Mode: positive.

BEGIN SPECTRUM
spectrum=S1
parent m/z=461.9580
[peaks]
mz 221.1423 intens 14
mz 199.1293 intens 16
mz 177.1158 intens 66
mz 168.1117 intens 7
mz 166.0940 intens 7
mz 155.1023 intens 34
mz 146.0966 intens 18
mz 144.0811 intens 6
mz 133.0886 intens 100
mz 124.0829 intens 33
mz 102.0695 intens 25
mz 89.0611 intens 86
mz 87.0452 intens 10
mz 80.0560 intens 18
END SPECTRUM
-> Low-mass fragments fit 146.0966 C10H12N+, 144.0811 C10H10N+, 87.0452 C4H7O2+. Formula: undetermined. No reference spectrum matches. Elutes at 216 s.

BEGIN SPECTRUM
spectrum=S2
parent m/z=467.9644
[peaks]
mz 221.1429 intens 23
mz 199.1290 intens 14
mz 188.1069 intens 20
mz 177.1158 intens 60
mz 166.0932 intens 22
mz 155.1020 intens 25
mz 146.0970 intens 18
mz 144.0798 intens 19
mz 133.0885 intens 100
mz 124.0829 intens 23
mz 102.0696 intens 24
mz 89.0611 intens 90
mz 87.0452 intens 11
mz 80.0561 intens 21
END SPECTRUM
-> Low-mass fragments fit 146.0970 C10H12N+, 87.0452 C4H7O2+. Formula: undetermined. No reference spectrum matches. Elutes at 216 s.

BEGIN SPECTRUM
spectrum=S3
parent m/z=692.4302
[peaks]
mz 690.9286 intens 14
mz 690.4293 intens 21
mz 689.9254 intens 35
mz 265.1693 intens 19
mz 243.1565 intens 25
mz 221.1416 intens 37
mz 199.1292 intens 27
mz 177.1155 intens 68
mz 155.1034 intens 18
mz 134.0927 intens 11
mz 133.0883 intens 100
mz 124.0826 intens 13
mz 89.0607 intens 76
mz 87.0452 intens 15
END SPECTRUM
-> Low-mass fragments fit 89.0607 C4H9O2+, 87.0452 C4H7O2+. Possible markers: 89.0607 (polyethylene glycol unit). Formula: undetermined. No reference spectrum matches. Elutes at 216 s.

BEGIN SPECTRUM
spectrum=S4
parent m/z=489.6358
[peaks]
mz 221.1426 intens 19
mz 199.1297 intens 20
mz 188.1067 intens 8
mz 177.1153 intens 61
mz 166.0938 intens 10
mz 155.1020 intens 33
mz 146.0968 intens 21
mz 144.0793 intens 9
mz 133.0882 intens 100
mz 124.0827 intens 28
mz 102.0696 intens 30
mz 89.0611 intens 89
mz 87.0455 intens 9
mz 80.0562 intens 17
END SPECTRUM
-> Low-mass fragments fit 146.0968 C10H12N+. Formula: undetermined. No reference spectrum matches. Elutes at 219 s.

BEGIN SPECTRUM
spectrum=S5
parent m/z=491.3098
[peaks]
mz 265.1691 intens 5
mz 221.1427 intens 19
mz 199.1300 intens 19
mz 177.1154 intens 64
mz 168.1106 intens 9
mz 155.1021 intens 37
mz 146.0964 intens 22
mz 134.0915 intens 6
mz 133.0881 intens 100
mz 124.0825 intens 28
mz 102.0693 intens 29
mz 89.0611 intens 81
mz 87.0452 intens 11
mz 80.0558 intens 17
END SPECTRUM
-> Low-mass fragments fit 146.0964 C10H12N+, 87.0452 C4H7O2+. Formula: undetermined. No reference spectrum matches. Elutes at 219 s.

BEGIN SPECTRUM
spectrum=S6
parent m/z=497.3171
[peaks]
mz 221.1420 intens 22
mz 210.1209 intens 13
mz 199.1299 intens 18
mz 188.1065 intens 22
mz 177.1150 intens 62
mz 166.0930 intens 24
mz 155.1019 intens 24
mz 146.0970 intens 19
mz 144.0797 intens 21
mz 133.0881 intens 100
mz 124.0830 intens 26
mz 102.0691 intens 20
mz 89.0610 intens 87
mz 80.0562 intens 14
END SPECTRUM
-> Low-mass fragments fit 146.0970 C10H12N+, 89.0610 C4H9O2+. Possible markers: 89.0610 (polyethylene glycol unit). Formula: undetermined. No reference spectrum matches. Elutes at 219 s.

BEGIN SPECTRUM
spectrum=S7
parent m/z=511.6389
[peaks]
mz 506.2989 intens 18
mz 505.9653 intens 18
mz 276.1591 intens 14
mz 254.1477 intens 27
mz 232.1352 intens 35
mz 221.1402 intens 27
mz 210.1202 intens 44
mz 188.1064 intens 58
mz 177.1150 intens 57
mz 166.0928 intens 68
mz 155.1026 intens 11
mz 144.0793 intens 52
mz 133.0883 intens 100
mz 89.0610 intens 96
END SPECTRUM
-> Low-mass fragments fit 89.0610 C4H9O2+. Possible markers: 89.0610 (polyethylene glycol unit). Formula: undetermined. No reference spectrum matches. Elutes at 220 s.

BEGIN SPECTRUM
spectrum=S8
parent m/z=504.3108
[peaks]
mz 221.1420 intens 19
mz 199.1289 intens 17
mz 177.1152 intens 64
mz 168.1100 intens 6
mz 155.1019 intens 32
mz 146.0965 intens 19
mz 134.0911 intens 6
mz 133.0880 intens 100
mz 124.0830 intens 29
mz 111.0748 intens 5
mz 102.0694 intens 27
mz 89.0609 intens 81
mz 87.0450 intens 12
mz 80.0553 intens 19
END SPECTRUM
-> Low-mass fragments fit 146.0965 C10H12N+, 89.0609 C4H9O2+, 87.0450 C4H7O2+. Possible markers: 89.0609 (polyethylene glycol unit). Formula: undetermined. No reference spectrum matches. Elutes at 221 s.

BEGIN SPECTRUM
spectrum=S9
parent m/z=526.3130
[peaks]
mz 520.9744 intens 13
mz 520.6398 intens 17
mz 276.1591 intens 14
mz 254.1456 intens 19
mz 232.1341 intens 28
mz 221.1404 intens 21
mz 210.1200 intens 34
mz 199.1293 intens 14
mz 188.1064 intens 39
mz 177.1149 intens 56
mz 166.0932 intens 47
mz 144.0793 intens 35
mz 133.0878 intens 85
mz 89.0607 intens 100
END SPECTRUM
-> Low-mass fragments fit 89.0607 C4H9O2+. Possible markers: 89.0607 (polyethylene glycol unit). Formula: undetermined. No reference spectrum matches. Elutes at 221 s.

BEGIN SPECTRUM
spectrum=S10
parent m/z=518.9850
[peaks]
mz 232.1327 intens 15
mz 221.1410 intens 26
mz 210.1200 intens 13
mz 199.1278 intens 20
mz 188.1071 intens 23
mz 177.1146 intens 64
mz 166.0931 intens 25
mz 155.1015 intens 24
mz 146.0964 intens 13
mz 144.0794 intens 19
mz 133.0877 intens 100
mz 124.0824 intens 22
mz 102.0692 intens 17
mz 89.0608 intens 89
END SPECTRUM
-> Low-mass fragments fit 146.0964 C10H12N+, 89.0608 C4H9O2+. Possible markers: 89.0608 (polyethylene glycol unit). Formula: undetermined. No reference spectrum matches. Elutes at 221 s.

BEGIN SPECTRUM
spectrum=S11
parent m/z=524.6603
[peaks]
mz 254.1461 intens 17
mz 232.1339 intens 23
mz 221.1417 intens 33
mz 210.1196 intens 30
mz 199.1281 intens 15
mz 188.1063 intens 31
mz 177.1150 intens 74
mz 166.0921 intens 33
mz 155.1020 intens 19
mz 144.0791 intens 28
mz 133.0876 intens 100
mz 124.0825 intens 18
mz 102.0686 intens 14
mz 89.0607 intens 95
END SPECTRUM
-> Low-mass fragments fit 89.0607 C4H9O2+. Possible markers: 89.0607 (polyethylene glycol unit). Formula: undetermined. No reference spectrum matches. Elutes at 222 s.

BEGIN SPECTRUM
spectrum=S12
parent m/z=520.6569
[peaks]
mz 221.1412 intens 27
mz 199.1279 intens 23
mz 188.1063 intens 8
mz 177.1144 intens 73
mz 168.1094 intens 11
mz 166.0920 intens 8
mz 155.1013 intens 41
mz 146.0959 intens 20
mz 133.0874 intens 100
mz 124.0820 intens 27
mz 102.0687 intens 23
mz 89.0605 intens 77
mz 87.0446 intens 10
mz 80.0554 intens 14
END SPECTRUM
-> Low-mass fragments fit 89.0605 C4H9O2+, 87.0446 C4H7O2+. Possible markers: 89.0605 (polyethylene glycol unit). Formula: undetermined. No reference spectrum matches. Elutes at 222 s.

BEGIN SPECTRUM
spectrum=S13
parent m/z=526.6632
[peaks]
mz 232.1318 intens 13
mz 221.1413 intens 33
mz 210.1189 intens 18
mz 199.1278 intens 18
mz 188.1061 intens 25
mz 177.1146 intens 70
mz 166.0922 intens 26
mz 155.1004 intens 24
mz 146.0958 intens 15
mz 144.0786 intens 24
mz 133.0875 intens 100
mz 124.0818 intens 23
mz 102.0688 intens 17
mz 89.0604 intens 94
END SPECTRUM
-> Low-mass fragments fit 89.0604 C4H9O2+. Possible markers: 89.0604 (polyethylene glycol unit). Formula: undetermined. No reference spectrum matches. Elutes at 222 s.

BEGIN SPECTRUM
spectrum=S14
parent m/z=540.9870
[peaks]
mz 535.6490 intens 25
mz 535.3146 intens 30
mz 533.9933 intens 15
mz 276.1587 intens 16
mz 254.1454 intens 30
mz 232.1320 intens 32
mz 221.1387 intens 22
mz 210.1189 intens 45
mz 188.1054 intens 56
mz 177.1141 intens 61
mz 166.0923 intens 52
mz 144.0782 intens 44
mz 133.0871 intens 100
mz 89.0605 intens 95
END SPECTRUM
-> Low-mass fragments fit 89.0605 C4H9O2+. Possible markers: 89.0605 (polyethylene glycol unit). Formula: undetermined. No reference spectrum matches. Elutes at 222 s.

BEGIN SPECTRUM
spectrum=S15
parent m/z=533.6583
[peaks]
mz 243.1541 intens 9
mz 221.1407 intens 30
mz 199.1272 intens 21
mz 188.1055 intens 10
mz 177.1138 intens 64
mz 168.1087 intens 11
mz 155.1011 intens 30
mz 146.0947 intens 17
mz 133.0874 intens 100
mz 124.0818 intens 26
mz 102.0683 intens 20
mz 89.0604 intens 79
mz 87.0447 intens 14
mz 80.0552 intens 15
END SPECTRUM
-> Low-mass fragments fit 89.0604 C4H9O2+, 87.0447 C4H7O2+. Possible markers: 89.0604 (polyethylene glycol unit). Formula: undetermined. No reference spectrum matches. Elutes at 223 s.

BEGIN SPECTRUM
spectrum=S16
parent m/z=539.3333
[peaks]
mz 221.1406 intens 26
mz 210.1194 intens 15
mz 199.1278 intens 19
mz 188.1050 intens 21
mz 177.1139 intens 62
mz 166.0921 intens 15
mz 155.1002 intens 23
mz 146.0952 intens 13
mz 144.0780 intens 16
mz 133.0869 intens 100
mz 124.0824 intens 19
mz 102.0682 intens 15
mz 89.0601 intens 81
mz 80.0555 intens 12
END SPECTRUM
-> Low-mass fragments fit 89.0601 C4H9O2+. Possible markers: 89.0601 (polyethylene glycol unit). Formula: undetermined. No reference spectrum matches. Elutes at 223 s.

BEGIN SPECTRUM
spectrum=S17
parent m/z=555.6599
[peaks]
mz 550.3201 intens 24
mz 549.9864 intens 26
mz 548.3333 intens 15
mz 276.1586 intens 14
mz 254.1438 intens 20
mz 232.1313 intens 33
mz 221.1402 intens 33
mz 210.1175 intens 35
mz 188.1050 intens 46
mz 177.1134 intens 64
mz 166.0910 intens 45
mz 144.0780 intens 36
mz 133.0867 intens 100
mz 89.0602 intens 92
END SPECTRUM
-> Low-mass fragments fit 89.0602 C4H9O2+. Possible markers: 89.0602 (polyethylene glycol unit). Formula: undetermined. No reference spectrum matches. Elutes at 224 s.

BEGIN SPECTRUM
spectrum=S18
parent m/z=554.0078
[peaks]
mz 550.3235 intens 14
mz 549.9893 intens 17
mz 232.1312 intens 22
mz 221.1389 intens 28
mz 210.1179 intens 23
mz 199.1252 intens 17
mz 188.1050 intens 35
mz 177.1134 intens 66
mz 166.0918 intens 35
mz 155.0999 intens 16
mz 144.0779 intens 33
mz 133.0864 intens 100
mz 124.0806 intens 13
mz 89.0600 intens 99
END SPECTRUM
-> Low-mass fragments fit 89.0600 C4H9O2+. Possible markers: 89.0600 (polyethylene glycol unit). Formula: undetermined. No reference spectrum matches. Elutes at 224 s.

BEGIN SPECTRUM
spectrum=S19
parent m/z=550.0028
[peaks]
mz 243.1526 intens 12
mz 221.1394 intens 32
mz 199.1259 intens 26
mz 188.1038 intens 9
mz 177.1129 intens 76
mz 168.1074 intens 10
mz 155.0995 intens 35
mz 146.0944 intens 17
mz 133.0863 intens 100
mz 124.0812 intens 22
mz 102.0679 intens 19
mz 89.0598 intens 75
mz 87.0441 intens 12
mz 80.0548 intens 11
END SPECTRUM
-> Low-mass fragments fit 89.0598 C4H9O2+, 87.0441 C4H7O2+. Possible markers: 89.0598 (polyethylene glycol unit). Formula: undetermined. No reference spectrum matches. Elutes at 225 s.

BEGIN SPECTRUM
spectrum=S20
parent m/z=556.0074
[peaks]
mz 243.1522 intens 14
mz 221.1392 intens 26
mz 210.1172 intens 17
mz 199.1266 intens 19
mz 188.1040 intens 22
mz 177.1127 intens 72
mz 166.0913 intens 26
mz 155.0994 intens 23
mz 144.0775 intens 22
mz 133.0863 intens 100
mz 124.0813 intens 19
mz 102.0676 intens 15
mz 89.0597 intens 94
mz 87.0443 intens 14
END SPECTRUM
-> Low-mass fragments fit 89.0597 C4H9O2+, 87.0443 C4H7O2+. Possible markers: 89.0597 (polyethylene glycol unit). Formula: undetermined. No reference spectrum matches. Elutes at 225 s.

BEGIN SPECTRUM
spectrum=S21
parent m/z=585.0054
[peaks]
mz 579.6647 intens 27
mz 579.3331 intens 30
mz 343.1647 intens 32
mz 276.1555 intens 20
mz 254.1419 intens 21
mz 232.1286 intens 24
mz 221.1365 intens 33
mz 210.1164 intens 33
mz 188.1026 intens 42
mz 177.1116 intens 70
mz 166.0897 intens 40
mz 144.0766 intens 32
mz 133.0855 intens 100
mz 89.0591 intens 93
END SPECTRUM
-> Low-mass fragments fit 89.0591 C4H9O2+. Possible markers: 89.0591 (polyethylene glycol unit). Formula: undetermined. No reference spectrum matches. Elutes at 227 s.

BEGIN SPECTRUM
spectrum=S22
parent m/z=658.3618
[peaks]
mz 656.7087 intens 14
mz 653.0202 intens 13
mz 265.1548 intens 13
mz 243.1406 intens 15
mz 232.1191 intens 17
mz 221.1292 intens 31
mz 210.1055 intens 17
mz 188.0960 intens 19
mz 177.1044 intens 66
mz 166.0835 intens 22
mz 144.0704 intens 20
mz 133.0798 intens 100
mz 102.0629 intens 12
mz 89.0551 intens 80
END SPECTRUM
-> Formula: undetermined. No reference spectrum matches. Elutes at 233 s.

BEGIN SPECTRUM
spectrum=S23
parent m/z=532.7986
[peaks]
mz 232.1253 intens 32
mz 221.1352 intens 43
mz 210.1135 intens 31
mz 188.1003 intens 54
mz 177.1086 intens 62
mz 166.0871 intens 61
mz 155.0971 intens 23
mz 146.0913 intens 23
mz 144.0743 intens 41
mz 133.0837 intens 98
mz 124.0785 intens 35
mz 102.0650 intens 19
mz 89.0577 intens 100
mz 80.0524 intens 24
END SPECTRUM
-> Low-mass fragments fit 146.0913 C5H12N3O2+, 102.0650 C3H8N3O+. Formula: undetermined. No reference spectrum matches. Elutes at 235 s.

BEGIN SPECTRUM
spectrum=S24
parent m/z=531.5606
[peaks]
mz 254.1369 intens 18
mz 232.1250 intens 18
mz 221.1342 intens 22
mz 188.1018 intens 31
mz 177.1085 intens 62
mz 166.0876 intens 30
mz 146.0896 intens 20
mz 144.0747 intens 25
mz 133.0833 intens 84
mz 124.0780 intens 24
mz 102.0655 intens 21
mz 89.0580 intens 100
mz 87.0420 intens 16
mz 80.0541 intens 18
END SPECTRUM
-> Low-mass fragments fit 166.0876 C9H12NO2+, 102.0655 C3H8N3O+. Formula: undetermined. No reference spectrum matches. Elutes at 236 s.

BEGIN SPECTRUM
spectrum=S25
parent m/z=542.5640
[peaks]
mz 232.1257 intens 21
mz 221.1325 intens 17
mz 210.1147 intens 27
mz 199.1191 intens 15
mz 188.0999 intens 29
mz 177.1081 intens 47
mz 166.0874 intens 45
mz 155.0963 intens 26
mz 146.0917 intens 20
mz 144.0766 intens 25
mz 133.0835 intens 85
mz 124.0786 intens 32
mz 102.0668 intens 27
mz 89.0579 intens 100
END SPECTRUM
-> Low-mass fragments fit 146.0917 C5H12N3O2+. Formula: undetermined. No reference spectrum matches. Elutes at 237 s.

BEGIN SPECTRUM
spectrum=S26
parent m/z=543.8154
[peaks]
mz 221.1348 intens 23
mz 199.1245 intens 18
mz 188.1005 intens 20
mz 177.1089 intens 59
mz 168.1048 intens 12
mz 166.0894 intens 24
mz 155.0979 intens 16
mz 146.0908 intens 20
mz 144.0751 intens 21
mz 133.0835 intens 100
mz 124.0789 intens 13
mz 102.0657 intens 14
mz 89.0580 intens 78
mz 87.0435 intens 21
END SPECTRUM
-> Low-mass fragments fit 87.0435 C4H7O2+. Formula: undetermined. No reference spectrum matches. Elutes at 237 s.

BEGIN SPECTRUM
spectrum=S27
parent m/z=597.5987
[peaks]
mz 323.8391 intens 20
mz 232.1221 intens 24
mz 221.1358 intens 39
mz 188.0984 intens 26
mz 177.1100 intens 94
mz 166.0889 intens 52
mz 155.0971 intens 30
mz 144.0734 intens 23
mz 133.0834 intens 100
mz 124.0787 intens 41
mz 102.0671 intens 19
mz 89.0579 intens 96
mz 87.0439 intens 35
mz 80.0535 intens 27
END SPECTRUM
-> Low-mass fragments fit 87.0439 C4H7O2+. Formula: undetermined. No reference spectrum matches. Elutes at 241 s.

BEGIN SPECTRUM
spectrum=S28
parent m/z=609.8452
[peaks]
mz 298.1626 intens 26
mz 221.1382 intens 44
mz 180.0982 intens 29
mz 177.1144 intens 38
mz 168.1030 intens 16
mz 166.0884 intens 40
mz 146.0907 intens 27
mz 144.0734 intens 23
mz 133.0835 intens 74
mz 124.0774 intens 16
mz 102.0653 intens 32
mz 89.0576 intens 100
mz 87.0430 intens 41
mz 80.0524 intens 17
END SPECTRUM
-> Low-mass fragments fit 102.0653 C3H8N3O+, 87.0430 C4H7O2+. Formula: undetermined. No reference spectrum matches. Elutes at 242 s.

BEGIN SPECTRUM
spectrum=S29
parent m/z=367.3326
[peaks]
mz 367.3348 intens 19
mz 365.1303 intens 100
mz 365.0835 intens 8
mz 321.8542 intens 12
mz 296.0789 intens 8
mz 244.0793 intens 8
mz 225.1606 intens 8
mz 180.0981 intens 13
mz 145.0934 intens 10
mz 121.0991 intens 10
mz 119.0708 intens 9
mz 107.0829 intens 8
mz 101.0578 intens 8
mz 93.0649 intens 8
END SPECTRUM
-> Low-mass fragments fit 119.0708 C5H11O3+. Formula: undetermined. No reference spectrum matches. Elutes at 278 s.

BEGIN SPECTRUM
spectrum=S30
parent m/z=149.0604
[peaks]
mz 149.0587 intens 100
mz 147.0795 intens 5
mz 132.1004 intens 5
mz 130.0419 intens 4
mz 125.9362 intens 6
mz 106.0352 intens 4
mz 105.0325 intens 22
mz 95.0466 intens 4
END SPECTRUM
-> C9H9O2+; most likely C9H8O2 as [M+H]+. No structure assigned. Elutes at 342 s.
Chance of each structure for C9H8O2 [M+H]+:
Vinyl benzoate, C=COC(=O)c1ccccc1, p=0.42
other, p=0.58
Assigned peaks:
105.0325 C7H5O+ (C2H4O lost)
149.0587 precursor

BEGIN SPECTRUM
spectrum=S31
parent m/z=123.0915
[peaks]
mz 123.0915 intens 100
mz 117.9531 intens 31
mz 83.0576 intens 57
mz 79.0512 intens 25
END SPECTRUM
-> C7H11N2+; most likely C7H10N2 as [M+H]+. No structure assigned. Elutes at 350 s.

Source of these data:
Organism: Homo sapiens
MS platform: impact
Preparation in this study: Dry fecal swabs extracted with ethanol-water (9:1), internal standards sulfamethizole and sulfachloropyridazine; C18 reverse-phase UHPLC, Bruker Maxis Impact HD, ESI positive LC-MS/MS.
Sample: material: feces; method: C18 reverse phase, ESI positive, Maxis Impact HD; time: day 6; clinical group: healthy; extract: ethanol-water (9:1)
Project: Malawi Legume Study
MassIVE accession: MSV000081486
